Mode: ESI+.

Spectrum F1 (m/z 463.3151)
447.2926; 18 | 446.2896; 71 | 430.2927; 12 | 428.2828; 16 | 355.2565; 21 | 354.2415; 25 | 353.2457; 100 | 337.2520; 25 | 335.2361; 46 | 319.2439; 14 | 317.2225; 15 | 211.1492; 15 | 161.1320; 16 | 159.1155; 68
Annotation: Best ion formula, uncertain: C26H43N2O5+. Estimated probability 0.54. RT 4.9 min.
Fragment ions: 159.1155 C12H15+ | 161.1320 C12H17+ | 319.2439 C17H35O5+ | 335.2361 C24H31O+ | 337.2520 C24H33O+ | 353.2457 C24H33O2+ | 354.2415 C23H32NO2+ | 355.2565 C19H35N2O4+ | 446.2896 C26H40NO5+ (NH3 lost)

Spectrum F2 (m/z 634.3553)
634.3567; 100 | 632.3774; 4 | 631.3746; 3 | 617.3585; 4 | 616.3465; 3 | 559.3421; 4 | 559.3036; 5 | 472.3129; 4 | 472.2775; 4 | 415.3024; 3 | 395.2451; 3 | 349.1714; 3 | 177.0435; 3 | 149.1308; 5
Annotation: Likely formula C32H53NO10 ([M+Na]+, ion C32H53NNaO10+). Another ion of the same compound would help confirm this. Estimated probability 0.82. RT 4.6 min.
Fragment ions: 149.1308 C11H17+ | 616.3465 C32H51NNaO9+ (H2O lost) | 634.3567 C32H53NNaO10+ precursor

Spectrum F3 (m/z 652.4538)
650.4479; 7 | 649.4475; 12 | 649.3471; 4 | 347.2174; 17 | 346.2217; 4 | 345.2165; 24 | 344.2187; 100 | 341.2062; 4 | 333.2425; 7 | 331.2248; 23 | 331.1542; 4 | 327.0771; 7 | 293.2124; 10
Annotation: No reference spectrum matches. Formula candidates: C33H67NO9P+ (score 0.23, explains 78%); C40H62NO6+ (score 0.12, explains 78%). RT 6.6 min.

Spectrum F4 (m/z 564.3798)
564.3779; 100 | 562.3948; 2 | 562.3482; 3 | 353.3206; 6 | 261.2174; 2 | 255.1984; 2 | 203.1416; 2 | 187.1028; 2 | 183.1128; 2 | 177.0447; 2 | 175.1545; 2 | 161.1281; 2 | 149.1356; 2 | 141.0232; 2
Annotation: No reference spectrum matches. No formula scored well. RT 5.4 min.

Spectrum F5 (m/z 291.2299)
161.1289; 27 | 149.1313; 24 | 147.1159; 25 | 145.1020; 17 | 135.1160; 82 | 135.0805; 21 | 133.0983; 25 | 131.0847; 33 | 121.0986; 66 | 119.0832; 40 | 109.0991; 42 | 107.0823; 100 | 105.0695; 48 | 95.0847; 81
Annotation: Best ion formula, uncertain: C19H31O2+. Estimated probability 0.80. RT 6.6 min.
Fragment ions: 95.0847 C7H11+ | 105.0695 C8H9+ | 109.0991 C8H13+ | 119.0832 C9H11+ | 131.0847 C10H11+ | 135.0805 C9H11O+ | 135.1160 C10H15+ | 147.1159 C11H15+ | 149.1313 C11H17+

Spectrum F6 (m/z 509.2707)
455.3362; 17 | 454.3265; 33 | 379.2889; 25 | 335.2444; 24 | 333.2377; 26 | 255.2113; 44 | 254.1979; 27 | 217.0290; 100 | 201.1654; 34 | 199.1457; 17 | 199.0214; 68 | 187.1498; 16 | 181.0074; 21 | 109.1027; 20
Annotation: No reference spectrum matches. No formula scored well. Mass differences fit C6H8O6 to 333.2377. RT 5.7 min.

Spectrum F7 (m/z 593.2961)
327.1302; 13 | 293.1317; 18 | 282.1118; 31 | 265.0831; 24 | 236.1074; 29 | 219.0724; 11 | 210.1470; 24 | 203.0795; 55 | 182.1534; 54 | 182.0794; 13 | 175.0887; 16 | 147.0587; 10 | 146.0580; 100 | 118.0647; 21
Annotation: Best ion formula, uncertain: C32H41N4O7+. Estimated probability 0.87. RT 5.2 min.
Fragment ions: 118.0647 C8H8N+ | 182.0794 C9H12NO3+ | 182.1534 C11H20NO+ | 203.0795 C11H11N2O2+ | 210.1470 C12H20NO2+ | 236.1074 C16H14NO+ | 265.0831 C17H13O3+ | 282.1118 C17H16NO3+

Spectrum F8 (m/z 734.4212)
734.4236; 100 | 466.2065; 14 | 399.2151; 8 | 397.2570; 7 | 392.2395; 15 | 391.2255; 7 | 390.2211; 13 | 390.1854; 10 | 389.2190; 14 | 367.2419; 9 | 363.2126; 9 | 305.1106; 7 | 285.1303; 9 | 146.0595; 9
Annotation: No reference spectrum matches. Formula candidates: C43H60NO9+ (score 0.09, explains 96%). RT 5.0 min.

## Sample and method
Source given for the study: animalia
Instrument: maXis
Preparation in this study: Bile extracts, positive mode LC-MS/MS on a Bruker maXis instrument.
Sample: material: bile; method: positive mode LC-MS/MS, maXis
Project: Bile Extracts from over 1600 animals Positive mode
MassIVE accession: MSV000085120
